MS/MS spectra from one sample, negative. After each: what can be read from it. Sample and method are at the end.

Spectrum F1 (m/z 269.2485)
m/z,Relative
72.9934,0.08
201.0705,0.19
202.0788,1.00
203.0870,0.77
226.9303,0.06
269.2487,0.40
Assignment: Tentative composition C17H33O2-. Much of the strong signal is not assigned to this ion. The spectrum may be mixed. Observed at 43 s. Energy setting: 40.

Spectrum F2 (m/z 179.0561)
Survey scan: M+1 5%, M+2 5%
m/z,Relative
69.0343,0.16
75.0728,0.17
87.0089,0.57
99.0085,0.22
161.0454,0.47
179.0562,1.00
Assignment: Likely formula C6H12O6 ([M-H]-, ion C6H11O6-). Observed at 44 s. Energy setting: 30.
Structure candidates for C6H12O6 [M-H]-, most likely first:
  myo-Inositol, OC1C(O)C(O)C(O)C(O)C1O (30%)
  none of these (70%)
Fragment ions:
  69.0343: C4H5O- (C2H6O5 lost)
  87.0089: C3H3O3- (C3H8O3 lost)
  99.0085: C4H3O3- (C2H8O3 lost)
  161.0454: C6H9O5- (H2O lost)
  179.0562: precursor

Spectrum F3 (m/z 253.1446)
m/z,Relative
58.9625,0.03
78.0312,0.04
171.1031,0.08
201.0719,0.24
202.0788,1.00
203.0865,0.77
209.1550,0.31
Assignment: Ion formula C14H21O4-; adduct and structure open. A better scan would help confirm this. Much of the strong signal is not assigned to this ion. The spectrum may be mixed. Observed at 44 s. Energy setting: 40.

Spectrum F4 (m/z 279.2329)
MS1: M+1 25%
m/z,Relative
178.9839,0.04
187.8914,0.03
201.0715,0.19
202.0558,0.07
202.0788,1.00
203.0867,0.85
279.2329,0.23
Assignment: Tentative composition C18H31O2-. Much of the strong signal is not assigned to this ion. Observed at 44 s. Energy setting: 40.

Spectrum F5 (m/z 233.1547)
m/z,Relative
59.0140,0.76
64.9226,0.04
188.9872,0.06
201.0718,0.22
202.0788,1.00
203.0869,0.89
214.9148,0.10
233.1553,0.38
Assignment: Likely formula C15H22O2 ([M-H]-, ion C15H21O2-). Much of the strong signal is not assigned to this ion. The spectrum may be mixed. Observed at 45 s. Energy setting: 40.

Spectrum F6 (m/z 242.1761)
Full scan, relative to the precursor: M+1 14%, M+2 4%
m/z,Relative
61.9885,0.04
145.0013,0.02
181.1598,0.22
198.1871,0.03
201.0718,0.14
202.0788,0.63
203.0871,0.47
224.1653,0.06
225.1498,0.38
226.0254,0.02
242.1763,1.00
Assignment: Likely formula C13H25NO3 ([M-H]-, ion C13H24NO3-). Observed at 45 s. Energy setting: 40.

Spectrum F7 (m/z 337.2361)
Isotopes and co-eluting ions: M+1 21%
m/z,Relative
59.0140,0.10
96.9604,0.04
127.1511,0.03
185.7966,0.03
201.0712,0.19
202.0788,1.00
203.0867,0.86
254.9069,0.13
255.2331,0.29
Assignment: Tentative composition C18H34NaO4-. Another ion of the same compound would help confirm this. Much of the strong signal is not assigned to this ion. Observed at 45 s. Energy setting: 40.

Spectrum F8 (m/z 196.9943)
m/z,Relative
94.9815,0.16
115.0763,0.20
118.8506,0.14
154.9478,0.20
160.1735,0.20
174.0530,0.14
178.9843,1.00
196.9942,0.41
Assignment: Likely inorganic or metal-containing ion. The spectrum may be mixed. Observed at 45 s. Energy setting: 40.

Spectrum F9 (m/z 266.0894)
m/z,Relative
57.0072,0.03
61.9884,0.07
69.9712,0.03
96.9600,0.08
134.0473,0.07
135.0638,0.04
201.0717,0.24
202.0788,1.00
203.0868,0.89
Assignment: Tentative composition C10H12N5O4-. Much of the strong signal is not assigned to this ion. The spectrum may be mixed. Observed at 45 s. Energy setting: 50.

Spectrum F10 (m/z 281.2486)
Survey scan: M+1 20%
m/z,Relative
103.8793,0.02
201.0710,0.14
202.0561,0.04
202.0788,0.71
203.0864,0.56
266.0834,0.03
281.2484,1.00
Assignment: Ion formula C18H33O2-; adduct and structure open. Much of the strong signal is not assigned to this ion. Observed at 45 s. Energy setting: 40.

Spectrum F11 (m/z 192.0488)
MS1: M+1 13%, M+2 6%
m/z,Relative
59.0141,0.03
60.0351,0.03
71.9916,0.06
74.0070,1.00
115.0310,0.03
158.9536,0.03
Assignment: Tentative composition C10H10NOS-. A better scan would help confirm this. Observed at 45 s. Energy setting: 40.
Fragment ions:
  71.9916: C2H2NS- (C8H8O lost)
  74.0070: C2H4NS- (C8H6O lost)

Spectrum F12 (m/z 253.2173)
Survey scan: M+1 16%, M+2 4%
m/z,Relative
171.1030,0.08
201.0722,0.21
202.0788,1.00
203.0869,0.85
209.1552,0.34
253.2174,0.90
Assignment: Likely formula C16H30O2 ([M-H]-, ion C16H29O2-). Much of the strong signal is not assigned to this ion. Observed at 46 s. Energy setting: 40.

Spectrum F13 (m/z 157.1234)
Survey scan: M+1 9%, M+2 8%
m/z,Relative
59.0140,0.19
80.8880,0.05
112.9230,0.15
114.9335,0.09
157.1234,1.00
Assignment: Likely formula C9H18O2 ([M-H]-, ion C9H17O2-). Observed at 46 s. Energy setting: 40.

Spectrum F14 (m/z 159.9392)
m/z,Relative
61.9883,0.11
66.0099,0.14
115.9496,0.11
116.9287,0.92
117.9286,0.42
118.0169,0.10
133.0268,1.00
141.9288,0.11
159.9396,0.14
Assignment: Likely inorganic or metal-containing ion. Observed at 46 s. Energy setting: 40.

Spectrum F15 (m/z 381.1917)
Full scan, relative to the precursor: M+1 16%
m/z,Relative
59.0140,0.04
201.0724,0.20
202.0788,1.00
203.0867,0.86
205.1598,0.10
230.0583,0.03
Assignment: Mass differences fit C6H8O6 to 205.1598. Candidate ion formulas, none certain: C20H29O7-, score 0.89. Top candidate: [M-H]- of C20H30O7. Under C20H29O7-: assigned ions: 205.1598 C14H21O-, 59.0140 C2H3O2-. Observed at 46 s. Energy setting: 40.

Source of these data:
MS platform: Thermo Orbitrap Exploris 120
Run type: pooled QC
Sample metadata: material: Tumor cells; chromatography: HILIC; Atlantis Premier BEH Z-HILIC Column (2.1 × 100 mm, 1.7 μm)
Project: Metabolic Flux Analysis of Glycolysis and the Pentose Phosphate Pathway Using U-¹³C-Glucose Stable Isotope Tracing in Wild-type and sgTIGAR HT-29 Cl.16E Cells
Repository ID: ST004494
